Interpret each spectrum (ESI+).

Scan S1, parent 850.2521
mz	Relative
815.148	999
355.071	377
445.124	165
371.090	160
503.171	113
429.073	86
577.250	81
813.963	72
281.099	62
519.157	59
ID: Reads as siloxane background ion. A better scan would help confirm this. It comes off at 15.7 min.

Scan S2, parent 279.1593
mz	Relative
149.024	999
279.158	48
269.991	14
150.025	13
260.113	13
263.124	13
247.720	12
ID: Tentatively Dibutyl phthalate, CCCCOC(=O)c1ccccc1C(=O)OCCCC or a related isomer (C16H22O4, [M+H]+). It comes off at 15.7 min.
Annotated peaks: m/z 149.024 C8H5O3+ | m/z 279.158 precursor
Structure candidates for C16H22O4 [M+H]+, most likely first: Dibutyl phthalate, CCCCOC(=O)c1ccccc1C(=O)OCCCC 0.52 | Diisobutyl phthalate, CC(C)COC(=O)c1ccccc1C(=O)OCC(C)C 0.05 | Octyl hydrogen phthalate, CCCCCCCCOC(=O)c1ccccc1C(=O)O 0.05 | something else 0.38

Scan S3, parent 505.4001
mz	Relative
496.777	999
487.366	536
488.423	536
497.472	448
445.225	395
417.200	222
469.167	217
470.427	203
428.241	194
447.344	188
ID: Ion formula probably C30H53N2O4+. A better scan would help confirm this. Much of the strong signal is not assigned to this ion. It comes off at 15.7 min.

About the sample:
MS platform: LTQ Velos ETD
Preparation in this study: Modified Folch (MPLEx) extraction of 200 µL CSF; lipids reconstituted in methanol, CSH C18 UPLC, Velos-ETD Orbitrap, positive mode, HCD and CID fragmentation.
Run type: pooled QC
Method: lipidomics LC-MS/MS positive mode
Study: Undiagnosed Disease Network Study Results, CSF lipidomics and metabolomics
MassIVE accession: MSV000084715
